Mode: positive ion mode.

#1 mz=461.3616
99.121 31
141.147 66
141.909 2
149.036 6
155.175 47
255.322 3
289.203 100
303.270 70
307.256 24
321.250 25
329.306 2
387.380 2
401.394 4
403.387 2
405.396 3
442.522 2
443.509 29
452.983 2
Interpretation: The ion is C29H49O4+. This scan alone may not settle the call. Much of the strong signal is not assigned to this ion. Retention 58.8 min.

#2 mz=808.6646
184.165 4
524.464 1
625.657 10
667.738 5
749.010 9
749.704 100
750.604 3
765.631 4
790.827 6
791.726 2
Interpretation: The ion is C48H90NO8+. This scan alone may not settle the call. Much of the strong signal is not assigned to this ion. Retention 58.8 min.

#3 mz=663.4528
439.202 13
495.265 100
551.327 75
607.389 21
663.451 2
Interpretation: Mass differences fit C4H8 to 607.389. Fragments: 551.327 C34H48O4P+, 495.265 C30H40O4P+. Likely Tris(2,4-di-tert-butylphenyl)phosphate, CC(C)(C)c1ccc(OP(=O)(Oc2ccc(C(C)(C)C)cc2C(C)(C)C)Oc2ccc(C(C)(C)C)cc2C(C)(C)C)c(C(C)(C)C)c1 (C42H63O4P, [M+H]+). Class: Organic phosphoric acids and derivatives. Estimated probability 0.80. Retention 58.9 min.
Candidates for C42H63O4P [M+H]+, with the chance of each: Tris(2,4-di-tert-butylphenyl)phosphate, CC(C)(C)c1ccc(OP(=O)(Oc2ccc(C(C)(C)C)cc2C(C)(C)C)Oc2ccc(C(C)(C)C)cc2C(C)(C)C)c(C(C)(C)C)c1 0.80 | tris(3,5-ditert-butylphenyl) phosphate, CC(C)(C)c1cc(OP(=O)(Oc2cc(C(C)(C)C)cc(C(C)(C)C)c2)Oc2cc(C(C)(C)C)cc(C(C)(C)C)c2)cc(C(C)(C)C)c1 0.04 | not listed 0.16

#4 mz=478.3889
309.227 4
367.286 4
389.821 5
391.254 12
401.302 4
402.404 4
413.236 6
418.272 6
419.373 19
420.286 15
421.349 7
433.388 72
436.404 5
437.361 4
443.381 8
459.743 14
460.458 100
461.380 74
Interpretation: Tentative composition C29H52NO4+. This scan alone may not settle the call. Retention 59.0 min.

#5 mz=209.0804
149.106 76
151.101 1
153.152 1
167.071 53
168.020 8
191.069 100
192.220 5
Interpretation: Mass differences fit H2O to 191.069, C2H2O to 167.071. Main product ions: 191.069 C11H11O3+, 167.071 C9H11O3+. Likely formula C11H12O4 ([M+H]+, ion C11H13O4+). Estimated probability 0.81. Retention 59.0 min.
Candidates for C11H12O4 [M+H]+, with the chance of each: 3,4-Dimethoxycinnamic acid, COc1ccc(C=CC(=O)O)cc1OC 0.07 | 2,5-Dimethoxycinnamic acid, COc1ccc(OC)c(C=CC(=O)O)c1 0.04 | not listed 0.89

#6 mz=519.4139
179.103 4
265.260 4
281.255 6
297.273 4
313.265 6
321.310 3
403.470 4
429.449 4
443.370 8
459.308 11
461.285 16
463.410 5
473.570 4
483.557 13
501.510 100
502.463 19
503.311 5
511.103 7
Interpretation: Tentative composition C31H55N2O4+. This ion alone may not settle the call. Retention 59.0 min.

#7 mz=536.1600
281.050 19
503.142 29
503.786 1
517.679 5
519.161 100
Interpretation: Likely siloxane background ion. This scan alone may not settle the call. Estimated probability 0.93. Retention 59.2 min.

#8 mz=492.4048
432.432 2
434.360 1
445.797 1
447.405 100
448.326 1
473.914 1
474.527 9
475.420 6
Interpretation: Ranked ion formulas (unconfirmed): C30H54NO4+ 0.38. Retention 59.2 min.

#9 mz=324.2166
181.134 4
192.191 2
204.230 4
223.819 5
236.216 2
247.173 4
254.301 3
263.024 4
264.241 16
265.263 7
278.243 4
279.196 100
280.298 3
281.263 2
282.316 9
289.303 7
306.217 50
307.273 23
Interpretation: Mass differences fit CH3NO to 279.196. Tentative composition C18H30NO4+. Estimated probability 0.90. Retention 59.3 min.

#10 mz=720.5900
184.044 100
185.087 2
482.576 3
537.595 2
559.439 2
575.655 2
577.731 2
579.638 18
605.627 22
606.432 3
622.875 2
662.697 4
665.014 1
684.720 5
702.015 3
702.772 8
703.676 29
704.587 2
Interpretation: Tentative composition C40H83NO7P+. Estimated probability 0.68. Retention 59.4 min.

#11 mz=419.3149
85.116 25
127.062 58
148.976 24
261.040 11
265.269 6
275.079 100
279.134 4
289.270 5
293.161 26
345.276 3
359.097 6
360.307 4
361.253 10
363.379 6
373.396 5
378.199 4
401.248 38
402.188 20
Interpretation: The ion is C26H43O4+. This scan alone may not settle the call. Much of the strong signal is not assigned to this ion. Retention 59.5 min.

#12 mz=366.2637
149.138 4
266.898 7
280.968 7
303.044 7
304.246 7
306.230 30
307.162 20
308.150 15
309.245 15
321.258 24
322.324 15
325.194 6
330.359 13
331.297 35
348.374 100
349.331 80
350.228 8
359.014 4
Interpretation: Tentative composition C21H36NO4+. Much of the strong signal is not assigned to this ion. Retention 59.6 min.

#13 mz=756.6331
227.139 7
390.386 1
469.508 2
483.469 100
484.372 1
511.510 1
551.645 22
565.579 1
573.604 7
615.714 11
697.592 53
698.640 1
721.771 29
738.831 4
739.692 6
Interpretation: Tentative composition C44H86NO8+. This scan alone may not settle the call. Retention 59.7 min.

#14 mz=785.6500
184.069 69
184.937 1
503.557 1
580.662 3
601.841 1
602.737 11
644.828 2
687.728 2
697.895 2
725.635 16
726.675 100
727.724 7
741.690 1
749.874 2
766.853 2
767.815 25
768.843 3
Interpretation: Tentative composition C45H90N2O6P+. Retention 59.8 min.

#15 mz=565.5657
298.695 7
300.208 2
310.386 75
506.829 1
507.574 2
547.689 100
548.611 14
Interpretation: The ion is C36H73N2O2+. This scan alone may not settle the call. Much of the strong signal is not assigned to this ion. Retention 59.8 min.

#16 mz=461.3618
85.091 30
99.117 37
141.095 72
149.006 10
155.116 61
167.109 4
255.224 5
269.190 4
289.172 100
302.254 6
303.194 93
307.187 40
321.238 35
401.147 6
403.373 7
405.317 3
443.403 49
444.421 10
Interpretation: The ion is C29H49O4+. This scan alone may not settle the call. Much of the strong signal is not assigned to this ion. Retention 59.9 min.

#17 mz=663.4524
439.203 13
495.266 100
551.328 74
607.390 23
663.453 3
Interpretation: Mass differences fit C4H8 to 607.390. Main product ions: 607.390 C38H56O4P+, 551.328 C34H48O4P+, 495.266 C30H40O4P+, 439.203 C26H32O4P+. Likely Tris(2,4-di-tert-butylphenyl)phosphate, CC(C)(C)c1ccc(OP(=O)(Oc2ccc(C(C)(C)C)cc2C(C)(C)C)Oc2ccc(C(C)(C)C)cc2C(C)(C)C)c(C(C)(C)C)c1 (C42H63O4P, [M+H]+). Estimated probability 0.80. Retention 59.9 min.
Candidates for C42H63O4P [M+H]+, with the chance of each: Tris(2,4-di-tert-butylphenyl)phosphate, CC(C)(C)c1ccc(OP(=O)(Oc2ccc(C(C)(C)C)cc2C(C)(C)C)Oc2ccc(C(C)(C)C)cc2C(C)(C)C)c(C(C)(C)C)c1 0.80 | tris(3,5-ditert-butylphenyl) phosphate, CC(C)(C)c1cc(OP(=O)(Oc2cc(C(C)(C)C)cc(C(C)(C)C)c2)Oc2cc(C(C)(C)C)cc(C(C)(C)C)c2)cc(C(C)(C)C)c1 0.04 | not listed 0.16

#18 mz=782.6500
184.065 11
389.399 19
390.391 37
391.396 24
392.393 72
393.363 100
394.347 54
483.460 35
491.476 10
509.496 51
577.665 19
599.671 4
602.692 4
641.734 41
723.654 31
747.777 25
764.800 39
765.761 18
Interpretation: Peaks explained: 509.496 C33H65O3+, 394.347 C28H44N+. Tentative composition C46H88NO8+. Retention 60.1 min.

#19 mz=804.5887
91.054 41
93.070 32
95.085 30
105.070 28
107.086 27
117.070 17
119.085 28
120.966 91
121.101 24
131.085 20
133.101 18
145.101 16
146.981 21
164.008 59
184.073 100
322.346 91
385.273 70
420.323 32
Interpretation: Fragments: 322.346 C22H44N+, 184.073 C5H15NO4P+, 105.070 C8H9+, 95.085 C7H11+, 93.070 C7H9+, 91.054 C7H7+. Tentative composition C47H83NO7P+. Estimated probability 0.89. Retention 60.4 min.

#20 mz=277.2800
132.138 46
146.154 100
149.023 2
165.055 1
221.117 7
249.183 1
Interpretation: Unassigned. Retention 60.5 min.

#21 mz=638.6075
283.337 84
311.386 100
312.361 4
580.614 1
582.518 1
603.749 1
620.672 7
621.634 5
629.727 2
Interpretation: Tentative composition C40H80NO4+. Retention 60.6 min.

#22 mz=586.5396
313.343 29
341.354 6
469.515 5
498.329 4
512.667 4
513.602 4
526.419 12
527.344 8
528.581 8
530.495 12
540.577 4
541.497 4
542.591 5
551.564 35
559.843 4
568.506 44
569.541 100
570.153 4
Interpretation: Tentative composition C35H72NO5+. Estimated probability 0.86. Retention 60.7 min.

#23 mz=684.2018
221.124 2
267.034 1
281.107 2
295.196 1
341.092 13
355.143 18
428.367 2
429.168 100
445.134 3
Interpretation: Likely siloxane background ion. This scan alone may not settle the call. Estimated probability 0.93. Retention 60.7 min.

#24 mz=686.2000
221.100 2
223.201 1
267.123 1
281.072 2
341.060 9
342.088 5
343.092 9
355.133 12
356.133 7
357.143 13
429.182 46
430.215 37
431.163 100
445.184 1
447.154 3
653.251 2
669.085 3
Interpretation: Likely siloxane background ion. This scan alone may not settle the call. Estimated probability 0.93. Retention 60.7 min.

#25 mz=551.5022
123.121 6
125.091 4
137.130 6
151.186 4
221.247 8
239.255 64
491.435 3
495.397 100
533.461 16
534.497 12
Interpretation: The ion is C35H67O4+. This scan alone may not settle the call. Retention 60.7 min.

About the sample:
Species: Mus musculus; MERS coronavirus
Instrument: LTQ Orbitrap Velos
Dose: 5x10^4 pfu
Method: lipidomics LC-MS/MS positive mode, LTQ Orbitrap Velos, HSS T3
Material: lung
Time: day 7
Strain: C57BL/6J-hDPP4
Treatment: icMERS-CoV MA1 infection, 5x10^4 pfu
Project: Mouse lung lipidome response to an icMERS coronavirus MM001
Accession: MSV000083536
